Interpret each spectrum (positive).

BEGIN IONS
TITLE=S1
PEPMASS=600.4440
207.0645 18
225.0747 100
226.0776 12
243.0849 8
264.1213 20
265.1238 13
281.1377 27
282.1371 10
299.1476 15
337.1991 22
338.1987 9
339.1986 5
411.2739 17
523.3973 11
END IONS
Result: Ion formula probably C33H62NO8+. It comes off at 875 s.
Peaks: 523.3973: C31H55O6+ loss of C2H7NO2 | 411.2739: C23H39O6+ | 339.1986: C15H31O8+ | 299.1476: C15H23O6+ | 281.1377: C15H21O5+ | 265.1238: C18H17O2+ | 264.1213: C14H18NO4+ | 243.0849: C11H15O6+ | 225.0747: C11H13O5+ | 207.0645: C11H11O4+

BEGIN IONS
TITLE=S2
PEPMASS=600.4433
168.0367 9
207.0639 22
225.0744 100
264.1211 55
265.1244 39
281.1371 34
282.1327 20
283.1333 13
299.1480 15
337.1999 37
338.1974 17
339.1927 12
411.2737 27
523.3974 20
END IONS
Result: Ion formula probably C33H62NO8+. It comes off at 877 s.
Peaks: 523.3974: C31H55O6+ loss of C2H7NO2 | 411.2737: C23H39O6+ | 299.1480: C15H23O6+ | 283.1333: C18H19O3+ | 282.1327: C14H20NO5+ | 281.1371: C15H21O5+ | 265.1244: C18H17O2+ | 264.1211: C14H18NO4+ | 225.0744: C11H13O5+ | 207.0639: C11H11O4+

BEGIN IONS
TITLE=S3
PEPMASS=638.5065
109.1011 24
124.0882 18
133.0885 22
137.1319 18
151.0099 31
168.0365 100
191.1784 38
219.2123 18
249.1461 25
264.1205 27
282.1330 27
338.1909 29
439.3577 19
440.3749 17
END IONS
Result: Ion formula probably C37H68NO7+. This scan alone may not settle the call. It comes off at 878 s.
Peaks: 440.3749: C26H50NO4+ | 282.1330: C14H20NO5+ | 264.1205: C14H18NO4+ | 249.1461: C15H21O3+ | 219.2123: C16H27+ | 191.1784: C14H23+ | 137.1319: C10H17+ | 109.1011: C8H13+

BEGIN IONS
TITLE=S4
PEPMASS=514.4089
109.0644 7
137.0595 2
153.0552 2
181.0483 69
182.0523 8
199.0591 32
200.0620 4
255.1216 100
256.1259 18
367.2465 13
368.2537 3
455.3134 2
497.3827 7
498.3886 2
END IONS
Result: Likely formula C29H52O6 ([M+NH4]+, ion C29H56NO6+). It comes off at 878 s.
Peaks: 497.3827: C29H53O6+ loss of NH3 | 255.1216: C13H19O5+ | 199.0591: C9H11O5+ | 181.0483: C9H9O4+ | 109.0644: C7H9O+

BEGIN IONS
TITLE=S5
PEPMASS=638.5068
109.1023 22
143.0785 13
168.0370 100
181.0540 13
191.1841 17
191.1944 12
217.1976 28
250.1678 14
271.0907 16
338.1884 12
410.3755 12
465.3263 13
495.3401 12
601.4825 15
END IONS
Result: Ion formula probably C37H68NO7+. This scan alone may not settle the call. Much of the strong signal is not assigned to this ion. It comes off at 880 s.

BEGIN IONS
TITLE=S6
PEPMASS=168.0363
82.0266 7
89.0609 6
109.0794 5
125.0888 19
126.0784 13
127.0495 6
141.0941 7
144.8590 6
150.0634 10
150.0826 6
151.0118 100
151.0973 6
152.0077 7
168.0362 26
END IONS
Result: Tentative formulas, best first: C4H7N3NaO3+, score 0.11. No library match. It comes off at 880 s.

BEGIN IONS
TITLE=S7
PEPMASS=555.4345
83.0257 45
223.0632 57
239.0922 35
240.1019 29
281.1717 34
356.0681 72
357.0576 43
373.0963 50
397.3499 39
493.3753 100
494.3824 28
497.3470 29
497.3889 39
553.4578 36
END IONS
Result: Ion formula probably C31H59N2O6+. This ion alone may not settle the call. It comes off at 881 s.

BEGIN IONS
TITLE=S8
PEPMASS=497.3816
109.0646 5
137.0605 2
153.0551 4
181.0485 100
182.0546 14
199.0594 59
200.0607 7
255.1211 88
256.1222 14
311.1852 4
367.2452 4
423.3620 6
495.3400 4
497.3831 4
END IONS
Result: Likely formula C29H52O6 ([M+H]+, ion C29H53O6+). It comes off at 882 s.
Peaks: 497.3831: C29H53O6+ (precursor) | 367.2452: C21H35O5+ | 255.1211: C13H19O5+ | 199.0594: C9H11O5+ | 181.0485: C9H9O4+ | 109.0646: C7H9O+

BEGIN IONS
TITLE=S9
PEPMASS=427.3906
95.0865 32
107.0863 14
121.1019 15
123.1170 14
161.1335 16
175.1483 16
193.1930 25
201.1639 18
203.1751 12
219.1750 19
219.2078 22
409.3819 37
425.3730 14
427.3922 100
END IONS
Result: Likely formula C30H50O ([M+H]+, ion C30H51O+). It comes off at 883 s.
Peaks: 427.3922: C30H51O+ (precursor) | 409.3819: C30H49+ loss of H2O | 219.2078: C16H27+ | 219.1750: C15H23O+ | 201.1639: C15H21+ | 193.1930: C14H25+ | 175.1483: C13H19+ | 161.1335: C12H17+ | 123.1170: C9H15+ | 121.1019: C9H13+ | 107.0863: C8H11+ | 95.0865: C7H11+

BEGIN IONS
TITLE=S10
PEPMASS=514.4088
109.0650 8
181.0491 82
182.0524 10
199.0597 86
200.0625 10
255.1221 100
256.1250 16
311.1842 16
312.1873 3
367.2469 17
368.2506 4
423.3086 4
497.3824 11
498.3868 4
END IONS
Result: Likely formula C29H52O6 ([M+NH4]+, ion C29H56NO6+). It comes off at 884 s.
Peaks: 497.3824: C29H53O6+ loss of NH3 | 255.1221: C13H19O5+ | 199.0597: C9H11O5+ | 181.0491: C9H9O4+ | 109.0650: C7H9O+

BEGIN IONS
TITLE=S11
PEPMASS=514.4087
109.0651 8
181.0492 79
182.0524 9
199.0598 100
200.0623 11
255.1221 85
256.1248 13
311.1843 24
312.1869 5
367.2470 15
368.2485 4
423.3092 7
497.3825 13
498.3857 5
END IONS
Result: Likely formula C29H52O6 ([M+NH4]+, ion C29H56NO6+). It comes off at 885 s.
Peaks: 497.3825: C29H53O6+ loss of NH3 | 255.1221: C13H19O5+ | 199.0598: C9H11O5+ | 181.0492: C9H9O4+ | 109.0651: C7H9O+

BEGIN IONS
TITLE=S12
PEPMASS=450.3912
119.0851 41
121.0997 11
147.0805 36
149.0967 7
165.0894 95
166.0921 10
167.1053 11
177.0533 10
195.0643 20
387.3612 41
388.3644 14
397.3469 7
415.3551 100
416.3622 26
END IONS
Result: Mass differences fit H2O + NH3 to 415.3551. Tentative formulas, best first: C28H52NO3+, score 0.43. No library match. It comes off at 889 s.

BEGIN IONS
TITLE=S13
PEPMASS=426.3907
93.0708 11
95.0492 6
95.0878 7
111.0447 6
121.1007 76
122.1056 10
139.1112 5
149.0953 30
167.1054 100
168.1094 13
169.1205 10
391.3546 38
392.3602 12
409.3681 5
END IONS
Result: Mass differences fit H2O + NH3 to 391.3546. Tentative formulas, best first: C26H52NO3+, score 0.61. If right, neutral C26H51NO3, [M+H]+. Assuming C26H52NO3+: main product ions: 409.3681 C26H49O3+, 391.3546 C26H47O2+, 169.1205 C10H17O2+, 167.1054 C10H15O2+, 149.0953 C10H13O+, 139.1112 C9H15O+, 121.1007 C9H13+, 111.0447 C6H7O2+, 95.0492 C6H7O+, 93.0708 C7H9+. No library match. It comes off at 889 s.

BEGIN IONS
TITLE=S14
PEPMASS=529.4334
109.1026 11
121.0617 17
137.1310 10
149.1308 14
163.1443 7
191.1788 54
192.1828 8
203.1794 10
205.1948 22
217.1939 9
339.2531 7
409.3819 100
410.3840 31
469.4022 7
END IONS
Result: By mass alone: 109.1026 C8H13+. Tentative formulas, best first: C33H57N2O3+, score 0.15; C28H57N4O5+, score 0.08. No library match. It comes off at 892 s.

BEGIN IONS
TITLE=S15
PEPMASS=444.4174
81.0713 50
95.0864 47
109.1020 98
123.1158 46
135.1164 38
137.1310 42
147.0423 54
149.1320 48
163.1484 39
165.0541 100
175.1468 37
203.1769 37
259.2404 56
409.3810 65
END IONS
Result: Likely formula C30H50O ([M+NH4]+, ion C30H54NO+). It comes off at 901 s.
Structure candidates, most likely first: 18% 2,3-Oxidosqualene, CC(C)=CCCC(C)=CCCC(C)=CCCC=C(C)CCC=C(C)CCC1OC1(C)C as [M+NH4]+ | 4% C=CC(C)(O)CCC=C(C)CCC=C(C)CCC=C(C)CCC=C(C)CCC=C(C)C as [M+NH4]+ | 3% 12-hydroxysqualene, CC(C)=CCCC(C)=CCCC(C)=CCC(O)C=C(C)CCC=C(C)CCC=C(C)C as [M+NH4]+ | 3% CC(C)=CCCC(C)(O)C1CCC2(C)C1CCC1C3(C)CCC(N)C(C)(C)C3CCC12C as [M+H]+ | 72% something else
Peaks: 409.3810: C30H49+ loss of H2O + NH3 | 259.2404: C19H31+ | 203.1769: C15H23+ | 175.1468: C13H19+ | 163.1484: C12H19+ | 149.1320: C11H17+ | 137.1310: C10H17+ | 135.1164: C10H15+ | 123.1158: C9H15+ | 109.1020: C8H13+ | 95.0864: C7H11+ | 81.0713: C6H9+

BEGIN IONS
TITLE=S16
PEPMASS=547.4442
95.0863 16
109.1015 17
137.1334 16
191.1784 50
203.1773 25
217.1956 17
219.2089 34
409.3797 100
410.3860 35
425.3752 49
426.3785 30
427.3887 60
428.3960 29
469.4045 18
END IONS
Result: By mass alone: 137.1334 C10H17+, 109.1015 C8H13+, 95.0863 C7H11+. Tentative formulas, best first: C33H59N2O4+, score 0.12. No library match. It comes off at 903 s.

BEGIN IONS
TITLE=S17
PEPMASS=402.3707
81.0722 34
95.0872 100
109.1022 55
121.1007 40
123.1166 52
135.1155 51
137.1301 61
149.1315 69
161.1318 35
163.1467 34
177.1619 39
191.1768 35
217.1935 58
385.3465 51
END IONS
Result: Ion formula probably C27H48NO+. It comes off at 904 s.
Peaks: 385.3465: C27H45O+ loss of NH3 | 217.1935: C16H25+ | 191.1768: C14H23+ | 177.1619: C13H21+ | 163.1467: C12H19+ | 161.1318: C12H17+ | 149.1315: C11H17+ | 135.1155: C10H15+ | 123.1166: C9H15+ | 121.1007: C9H13+ | 109.1022: C8H13+ | 95.0872: C7H11+

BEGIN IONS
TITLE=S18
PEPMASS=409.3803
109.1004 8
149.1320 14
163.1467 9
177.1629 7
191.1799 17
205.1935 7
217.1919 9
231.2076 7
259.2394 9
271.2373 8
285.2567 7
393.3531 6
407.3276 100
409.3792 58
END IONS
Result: Ion formula C30H49+; adduct and structure open. This scan alone may not settle the call. It comes off at 906 s.

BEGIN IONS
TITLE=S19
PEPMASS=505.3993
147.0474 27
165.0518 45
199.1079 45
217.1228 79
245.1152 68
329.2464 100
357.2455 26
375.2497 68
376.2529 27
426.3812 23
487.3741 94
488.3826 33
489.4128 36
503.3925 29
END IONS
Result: Ion formula probably C30H53N2O4+. This ion alone may not settle the call. It comes off at 907 s.
Peaks: 375.2497: C23H35O4+ | 245.1152: C15H17O3+ | 217.1228: C14H17O2+ | 199.1079: C9H15N2O3+

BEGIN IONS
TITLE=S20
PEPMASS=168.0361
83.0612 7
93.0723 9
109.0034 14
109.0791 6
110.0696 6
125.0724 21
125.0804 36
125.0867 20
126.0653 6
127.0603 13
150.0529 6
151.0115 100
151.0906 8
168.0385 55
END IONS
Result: No formula scored well. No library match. It comes off at 909 s.

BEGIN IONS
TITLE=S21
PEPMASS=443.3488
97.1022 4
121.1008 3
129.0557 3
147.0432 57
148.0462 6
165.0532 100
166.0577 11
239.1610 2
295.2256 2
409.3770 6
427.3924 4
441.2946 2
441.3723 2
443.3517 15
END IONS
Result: Ion formula probably C29H47O3+. It comes off at 910 s.
Peaks: 443.3517: C29H47O3+ (precursor) | 165.0532: C9H9O3+ | 147.0432: C9H7O2+

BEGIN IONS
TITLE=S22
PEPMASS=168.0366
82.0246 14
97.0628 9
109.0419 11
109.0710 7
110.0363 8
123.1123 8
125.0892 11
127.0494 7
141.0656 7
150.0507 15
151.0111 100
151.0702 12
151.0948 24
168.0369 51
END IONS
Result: Mass differences fit NH3 to 151.0111. Tentative formulas, best first: C4H7N3NaO3+, score 0.15. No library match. It comes off at 910 s.

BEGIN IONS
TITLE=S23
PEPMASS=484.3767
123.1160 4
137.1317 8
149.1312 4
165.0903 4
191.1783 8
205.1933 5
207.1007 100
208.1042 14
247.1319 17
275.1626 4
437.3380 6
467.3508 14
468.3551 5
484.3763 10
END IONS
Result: [M+NH4]+ of C31H46O3; a weak lead is CC(=O)Oc1c(C)c(C)c2c(c1C)CCC(C)(CCC=C(C)CCC=C(C)CCC=C(C)C)O2 or something close to it. Likely class: Prenol lipids. It comes off at 910 s.
Structure candidates for C31H46O3 [M+NH4]+, most likely first: 37% CC(=O)Oc1c(C)c(C)c2c(c1C)CCC(C)(CCC=C(C)CCC=C(C)CCC=C(C)C)O2 | 5% CC(=O)Oc1c(C)c(C)c(O)c(CC=C(C)CCC=C(C)CCC=C(C)CCC=C(C)C)c1C | 3% CC(C)=CCCC(C)=CCCC(C)=CCCC1(C)CCc2cc(OC(=O)C(C)C)cc(C)c2O1 | 55% something else
Peaks: 484.3763: C31H50NO3+ (precursor) | 467.3508: C31H47O3+ loss of NH3 | 437.3380: C30H45O2+ loss of CH5NO | 275.1626: C17H23O3+ | 247.1319: C15H19O3+ | 207.1007: C12H15O3+ | 205.1933: C15H25+ | 191.1783: C14H23+ | 165.0903: C10H13O2+ | 137.1317: C10H17+

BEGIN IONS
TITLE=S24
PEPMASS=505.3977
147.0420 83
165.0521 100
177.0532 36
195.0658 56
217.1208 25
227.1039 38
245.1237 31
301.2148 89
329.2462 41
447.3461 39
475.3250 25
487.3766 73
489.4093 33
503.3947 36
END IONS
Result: No formula scored well. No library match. It comes off at 911 s.

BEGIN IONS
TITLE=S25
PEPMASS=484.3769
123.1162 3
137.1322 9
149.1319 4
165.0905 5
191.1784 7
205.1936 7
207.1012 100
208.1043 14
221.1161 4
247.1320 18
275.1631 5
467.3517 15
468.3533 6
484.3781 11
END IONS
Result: [M+NH4]+ of C31H46O3; a weak lead is CC(=O)Oc1c(C)c(C)c2c(c1C)CCC(C)(CCC=C(C)CCC=C(C)CCC=C(C)C)O2 or something close to it. Likely class: Prenol lipids. It comes off at 912 s.
Structure candidates for C31H46O3 [M+NH4]+, most likely first: 37% CC(=O)Oc1c(C)c(C)c2c(c1C)CCC(C)(CCC=C(C)CCC=C(C)CCC=C(C)C)O2 | 5% CC(=O)Oc1c(C)c(C)c(O)c(CC=C(C)CCC=C(C)CCC=C(C)CCC=C(C)C)c1C | 3% CC(C)=CCCC(C)=CCCC(C)=CCCC1(C)CCc2cc(OC(=O)C(C)C)cc(C)c2O1 | 55% something else
Peaks: 484.3781: C31H50NO3+ (precursor) | 467.3517: C31H47O3+ loss of NH3 | 275.1631: C17H23O3+ | 247.1320: C15H19O3+ | 207.1012: C12H15O3+ | 205.1936: C15H25+ | 191.1784: C14H23+ | 165.0905: C10H13O2+ | 149.1319: C11H17+ | 137.1322: C10H17+

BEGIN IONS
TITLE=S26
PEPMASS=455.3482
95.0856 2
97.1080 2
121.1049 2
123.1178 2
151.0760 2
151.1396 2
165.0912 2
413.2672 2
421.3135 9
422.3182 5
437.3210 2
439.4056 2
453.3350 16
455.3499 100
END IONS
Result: Ion formula probably C30H47O3+. This scan alone may not settle the call. It comes off at 913 s.

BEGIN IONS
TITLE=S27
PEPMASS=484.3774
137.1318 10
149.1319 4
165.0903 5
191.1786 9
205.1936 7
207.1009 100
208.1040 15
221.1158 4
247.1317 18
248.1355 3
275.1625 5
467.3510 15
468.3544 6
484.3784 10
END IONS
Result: [M+NH4]+ of C31H46O3; a weak lead is CC(=O)Oc1c(C)c(C)c2c(c1C)CCC(C)(CCC=C(C)CCC=C(C)CCC=C(C)C)O2 or something close to it. Likely class: Prenol lipids. It comes off at 914 s.
Structure candidates for C31H46O3 [M+NH4]+, most likely first: 37% CC(=O)Oc1c(C)c(C)c2c(c1C)CCC(C)(CCC=C(C)CCC=C(C)CCC=C(C)C)O2 | 5% CC(=O)Oc1c(C)c(C)c(O)c(CC=C(C)CCC=C(C)CCC=C(C)CCC=C(C)C)c1C | 3% CC(C)=CCCC(C)=CCCC(C)=CCCC1(C)CCc2cc(OC(=O)C(C)C)cc(C)c2O1 | 55% something else
Peaks: 484.3784: C31H50NO3+ (precursor) | 467.3510: C31H47O3+ loss of NH3 | 275.1625: C17H23O3+ | 247.1317: C15H19O3+ | 207.1009: C12H15O3+ | 205.1936: C15H25+ | 191.1786: C14H23+ | 165.0903: C10H13O2+ | 149.1319: C11H17+ | 137.1318: C10H17+

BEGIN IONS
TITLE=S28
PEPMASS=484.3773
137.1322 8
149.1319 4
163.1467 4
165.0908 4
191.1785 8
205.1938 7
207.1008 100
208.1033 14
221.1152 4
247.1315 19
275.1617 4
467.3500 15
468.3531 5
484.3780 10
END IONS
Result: [M+NH4]+ of C31H46O3; a weak lead is CC(=O)Oc1c(C)c(C)c2c(c1C)CCC(C)(CCC=C(C)CCC=C(C)CCC=C(C)C)O2 or something close to it. Likely class: Prenol lipids. It comes off at 915 s.
Structure candidates for C31H46O3 [M+NH4]+, most likely first: 37% CC(=O)Oc1c(C)c(C)c2c(c1C)CCC(C)(CCC=C(C)CCC=C(C)CCC=C(C)C)O2 | 5% CC(=O)Oc1c(C)c(C)c(O)c(CC=C(C)CCC=C(C)CCC=C(C)CCC=C(C)C)c1C | 3% CC(C)=CCCC(C)=CCCC(C)=CCCC1(C)CCc2cc(OC(=O)C(C)C)cc(C)c2O1 | 55% something else
Peaks: 484.3780: C31H50NO3+ (precursor) | 467.3500: C31H47O3+ loss of NH3 | 275.1617: C17H23O3+ | 247.1315: C15H19O3+ | 221.1152: C13H17O3+ | 207.1008: C12H15O3+ | 205.1938: C15H25+ | 191.1785: C14H23+ | 165.0908: C10H13O2+ | 149.1319: C11H17+ | 137.1322: C10H17+

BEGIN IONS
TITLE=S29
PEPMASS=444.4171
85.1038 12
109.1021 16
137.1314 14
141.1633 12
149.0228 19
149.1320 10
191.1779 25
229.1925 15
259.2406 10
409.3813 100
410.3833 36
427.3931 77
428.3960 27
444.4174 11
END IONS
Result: Likely formula C30H50O ([M+NH4]+, ion C30H54NO+). Likely class: Prenol lipids. It comes off at 918 s.
Peaks: 444.4174: C30H54NO+ (precursor) | 427.3931: C30H51O+ loss of NH3 | 409.3813: C30H49+ loss of H2O + NH3 | 259.2406: C19H31+ | 229.1925: C17H25+ | 191.1779: C14H23+ | 149.1320: C11H17+ | 141.1633: C10H21+ | 137.1314: C10H17+ | 109.1021: C8H13+

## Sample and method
Organism: Euphorbia milii
Mass spectrometer: Maxis II q-TOF
Preparation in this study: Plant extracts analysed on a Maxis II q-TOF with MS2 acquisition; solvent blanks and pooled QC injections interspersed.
Material: stem
Data set: Various plant parts
